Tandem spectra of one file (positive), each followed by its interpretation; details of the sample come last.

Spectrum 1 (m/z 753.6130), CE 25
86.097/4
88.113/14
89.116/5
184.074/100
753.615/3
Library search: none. Formula candidates: C40H86N2O8P+ (score 0.09, explains 83%). Fragments with one fitting formula: 88.113 C5H14N+. RT = 9.9 min

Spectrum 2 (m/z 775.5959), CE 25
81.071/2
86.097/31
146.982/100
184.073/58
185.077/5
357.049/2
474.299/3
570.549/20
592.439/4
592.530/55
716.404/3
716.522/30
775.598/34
Ion formula C42H84N2O8P+; adduct and structure open. Another ion of the same compound would help confirm this. RT = 9.7 min

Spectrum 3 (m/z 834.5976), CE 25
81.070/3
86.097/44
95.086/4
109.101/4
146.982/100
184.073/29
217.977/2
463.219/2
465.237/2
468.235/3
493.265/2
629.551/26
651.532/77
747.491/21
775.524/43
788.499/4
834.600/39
C46H86NNaO8P+; most likely C46H86NO8P as [M+Na]+. No structure assigned. Estimated probability 0.80. RT = 9.9 min.
Peak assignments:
- m/z 86.097 C5H12N+
- m/z 146.982 C2H5NaO4P+
- m/z 184.073 C10H11NNaO+
- m/z 629.551 C39H74NaO4+
- m/z 834.600 C46H86NNaO8P+ precursor

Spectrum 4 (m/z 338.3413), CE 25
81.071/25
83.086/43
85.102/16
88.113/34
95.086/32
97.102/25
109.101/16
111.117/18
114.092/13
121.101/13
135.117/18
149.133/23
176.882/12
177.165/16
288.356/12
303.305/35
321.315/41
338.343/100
C22H44NO+; most likely C22H43NO as [M+H]+. No structure assigned. Estimated probability 0.89. RT = 9.5 min.
Peak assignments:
- m/z 81.071 C6H9+
- m/z 83.086 C6H11+
- m/z 85.102 C6H13+
- m/z 88.113 C5H14N+
- m/z 95.086 C7H11+
- m/z 97.102 C7H13+
- m/z 109.101 C8H13+
- m/z 111.117 C8H15+
- m/z 114.092 C6H12NO+
- m/z 121.101 C9H13+
- m/z 135.117 C10H15+
- m/z 149.133 C11H17+ (loss of C11H27NO)
- m/z 177.165 C13H21+ (loss of C9H23NO)
- m/z 338.343 C22H44NO+ precursor

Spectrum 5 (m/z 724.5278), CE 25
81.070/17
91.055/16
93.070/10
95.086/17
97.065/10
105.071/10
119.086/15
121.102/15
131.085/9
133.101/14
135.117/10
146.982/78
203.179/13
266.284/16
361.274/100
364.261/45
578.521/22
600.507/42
Ion formula C41H75NO7P+; adduct and structure open. RT = 9.4 min

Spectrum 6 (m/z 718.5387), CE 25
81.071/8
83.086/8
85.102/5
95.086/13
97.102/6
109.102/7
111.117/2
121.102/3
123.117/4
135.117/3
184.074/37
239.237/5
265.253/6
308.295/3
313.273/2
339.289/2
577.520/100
Ion formula C39H77NO8P+; adduct and structure open. RT = 9.7 min

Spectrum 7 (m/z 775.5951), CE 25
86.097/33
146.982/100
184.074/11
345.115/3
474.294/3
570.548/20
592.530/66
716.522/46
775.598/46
Ion formula probably C42H84N2O8P+. Another ion of the same compound would help confirm this. RT = 9.6 min

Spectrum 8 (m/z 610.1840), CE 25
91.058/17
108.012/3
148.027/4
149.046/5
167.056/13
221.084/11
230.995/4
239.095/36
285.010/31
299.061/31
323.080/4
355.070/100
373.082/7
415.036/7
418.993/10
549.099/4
Likely siloxane background ion. Estimated probability 0.95. RT = 9.7 min

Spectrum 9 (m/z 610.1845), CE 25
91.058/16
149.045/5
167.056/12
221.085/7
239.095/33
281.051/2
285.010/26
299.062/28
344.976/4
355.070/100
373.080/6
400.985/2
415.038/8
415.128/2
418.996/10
Likely siloxane background ion. Estimated probability 0.95. RT = 9.4 min

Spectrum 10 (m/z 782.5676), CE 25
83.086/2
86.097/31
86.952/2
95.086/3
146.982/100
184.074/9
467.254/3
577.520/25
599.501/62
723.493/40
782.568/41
Ion formula probably C42H82NNaO8P+. Likely class: Glycerophospholipids. Estimated probability 0.85. RT = 9.7 min.
Peak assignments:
- m/z 86.097 C5H12N+
- m/z 146.982 C2H5NaO4P+
- m/z 577.520 C35H70NaO4+
- m/z 782.568 C42H82NNaO8P+ precursor

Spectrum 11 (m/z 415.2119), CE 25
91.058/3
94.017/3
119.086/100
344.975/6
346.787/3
Ion formula probably C24H31O6+. Estimated probability 0.78. RT = 9.5 min.
Structure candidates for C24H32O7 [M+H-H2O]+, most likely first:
- Schizandrin, COc1cc2c(c(OC)c1OC)-c1c(cc(OC)c(OC)c1OC)CC(C)(O)C(C)C2: 0.30
- none of these: 0.70
Peak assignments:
- m/z 119.086 C9H11+

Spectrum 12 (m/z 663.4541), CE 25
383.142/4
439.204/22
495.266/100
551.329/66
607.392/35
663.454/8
Ion formula C42H64O4P+; adduct and structure open. RT = 9.7 min

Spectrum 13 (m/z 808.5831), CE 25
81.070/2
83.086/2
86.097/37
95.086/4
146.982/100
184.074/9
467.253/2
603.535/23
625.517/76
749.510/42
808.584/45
C44H84NNaO8P+; most likely C44H84NO8P as [M+Na]+. No structure assigned. Likely class: Glycerophospholipids. Estimated probability 0.72. RT = 9.8 min.
Peak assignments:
- m/z 86.097 C5H12N+
- m/z 146.982 C2H5NaO4P+
- m/z 603.535 C37H72NaO4+
- m/z 808.584 C44H84NNaO8P+ precursor

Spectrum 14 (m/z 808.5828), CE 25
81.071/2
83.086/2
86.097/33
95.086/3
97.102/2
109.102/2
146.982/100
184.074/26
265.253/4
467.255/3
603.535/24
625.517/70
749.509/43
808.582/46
C44H84NNaO8P+; most likely C44H84NO8P as [M+Na]+. No structure assigned. Likely class: Glycerophospholipids. Estimated probability 0.72. RT = 9.5 min.
Peak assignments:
- m/z 86.097 C5H12N+
- m/z 146.982 C2H5NaO4P+
- m/z 265.253 C18H33O+
- m/z 603.535 C37H72NaO4+
- m/z 808.582 C44H84NNaO8P+ precursor

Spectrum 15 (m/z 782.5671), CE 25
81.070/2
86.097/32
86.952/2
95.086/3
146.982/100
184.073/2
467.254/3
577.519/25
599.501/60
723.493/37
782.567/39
Ion formula probably C42H82NNaO8P+. Estimated probability 0.85. RT = 9.6 min.
Peak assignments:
- m/z 86.097 C5H12N+
- m/z 146.982 C2H5NaO4P+
- m/z 577.519 C35H70NaO4+
- m/z 782.567 C42H82NNaO8P+ precursor

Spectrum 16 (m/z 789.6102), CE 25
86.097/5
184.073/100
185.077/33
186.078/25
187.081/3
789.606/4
Ion formula probably C43H86N2O8P+. Another ion of the same compound would help confirm this. Estimated probability 0.73. RT = 9.7 min.
Peak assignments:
- m/z 86.097 C5H12N+
- m/z 184.073 C5H15NO4P+
- m/z 789.606 C43H86N2O8P+ precursor

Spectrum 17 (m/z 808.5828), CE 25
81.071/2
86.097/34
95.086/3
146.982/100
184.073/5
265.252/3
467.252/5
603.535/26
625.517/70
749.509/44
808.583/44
C44H84NNaO8P+; most likely C44H84NO8P as [M+Na]+. No structure assigned. Likely class: Glycerophospholipids. Estimated probability 0.72. RT = 9.7 min.
Peak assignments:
- m/z 86.097 C5H12N+
- m/z 146.982 C2H5NaO4P+
- m/z 603.535 C37H72NaO4+
- m/z 808.583 C44H84NNaO8P+ precursor

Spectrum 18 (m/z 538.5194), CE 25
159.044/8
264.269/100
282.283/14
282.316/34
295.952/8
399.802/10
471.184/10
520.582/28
Tentatively the lipid Cer 34:1;O2 (C34H67NO3, [M+H]+). This scan alone may not settle the call. Estimated probability 0.62. RT = 9.6 min.
Peak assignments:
- m/z 264.269 C18H34N+
- m/z 282.316 C19H40N+

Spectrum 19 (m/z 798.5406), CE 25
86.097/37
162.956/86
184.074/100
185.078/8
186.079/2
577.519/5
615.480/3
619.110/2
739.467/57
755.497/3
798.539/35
C42H82KNO8P+; most likely C42H82NO8P as [M+K]+. No structure assigned. Estimated probability 0.89. RT = 9.7 min.
Peak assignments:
- m/z 86.097 C5H12N+
- m/z 162.956 C2H5KO4P+
- m/z 798.539 C42H82KNO8P+ precursor

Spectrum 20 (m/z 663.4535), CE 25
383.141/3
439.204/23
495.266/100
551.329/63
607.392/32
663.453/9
Likely Tris(2,4-di-tert-butylphenyl)phosphate, CC(C)(C)c1ccc(OP(=O)(Oc2ccc(C(C)(C)C)cc2C(C)(C)C)Oc2ccc(C(C)(C)C)cc2C(C)(C)C)c(C(C)(C)C)c1 (C42H63O4P, [M+H]+). RT = 9.5 min

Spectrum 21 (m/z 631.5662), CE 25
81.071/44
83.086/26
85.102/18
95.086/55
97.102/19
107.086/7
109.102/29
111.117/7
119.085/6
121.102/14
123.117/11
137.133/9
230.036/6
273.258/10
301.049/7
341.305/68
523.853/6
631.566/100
Ion formula probably C41H75O4+. Likely class: Glycerolipids. Estimated probability 0.89. RT = 9.6 min.
Peak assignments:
- m/z 81.071 C6H9+
- m/z 83.086 C6H11+
- m/z 85.102 C6H13+
- m/z 95.086 C7H11+
- m/z 97.102 C7H13+
- m/z 107.086 C8H11+
- m/z 109.102 C8H13+
- m/z 111.117 C8H15+
- m/z 119.085 C9H11+
- m/z 121.102 C9H13+
- m/z 123.117 C9H15+
- m/z 137.133 C10H17+
- m/z 273.258 C20H33+
- m/z 631.566 C41H75O4+ precursor

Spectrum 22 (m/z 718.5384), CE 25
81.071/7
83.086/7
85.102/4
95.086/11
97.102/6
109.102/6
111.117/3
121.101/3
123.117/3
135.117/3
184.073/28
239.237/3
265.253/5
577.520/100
Ion formula C39H77NO8P+; adduct and structure open. RT = 9.8 min

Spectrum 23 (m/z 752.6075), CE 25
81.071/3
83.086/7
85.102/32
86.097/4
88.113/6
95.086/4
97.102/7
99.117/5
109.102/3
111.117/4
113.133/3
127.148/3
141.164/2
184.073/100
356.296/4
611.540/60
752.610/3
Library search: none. No formula scored well. Fragments with one fitting formula: 97.102 C7H13+, 88.113 C5H14N+, 85.102 C6H13+, 83.086 C6H11+. The spectrum may be mixed. RT = 9.5 min

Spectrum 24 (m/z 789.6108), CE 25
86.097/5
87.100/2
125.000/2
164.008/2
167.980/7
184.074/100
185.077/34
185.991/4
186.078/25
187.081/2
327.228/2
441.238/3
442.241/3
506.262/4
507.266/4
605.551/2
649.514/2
Tentatively the lipid PC 33:0 (C41H82NO8P, [M+CH3CN+H]+). Another ion of the same compound would help confirm this. Estimated probability 0.55. RT = 9.8 min.
Peak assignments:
- m/z 86.097 C5H12N+
- m/z 184.074 C5H15NO4P+

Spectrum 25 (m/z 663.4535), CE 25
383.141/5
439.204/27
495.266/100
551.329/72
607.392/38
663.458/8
Likely Tris(2,4-di-tert-butylphenyl)phosphate, CC(C)(C)c1ccc(OP(=O)(Oc2ccc(C(C)(C)C)cc2C(C)(C)C)Oc2ccc(C(C)(C)C)cc2C(C)(C)C)c(C(C)(C)C)c1 (C42H63O4P, [M+H]+). RT = 9.6 min

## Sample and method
Species: Homo sapiens
Mass spectrometer: Thermo Q Exactive Orbitrap
Run details: blank or medium control
Medium: DMEM with 10% fetal bovine serum
Extract: methanol-chloroform lipid extraction
Method: positive ion mode
Material: renal cancer cells
Strain: RCC4
Genotype: control shRNA (shNC)
Project: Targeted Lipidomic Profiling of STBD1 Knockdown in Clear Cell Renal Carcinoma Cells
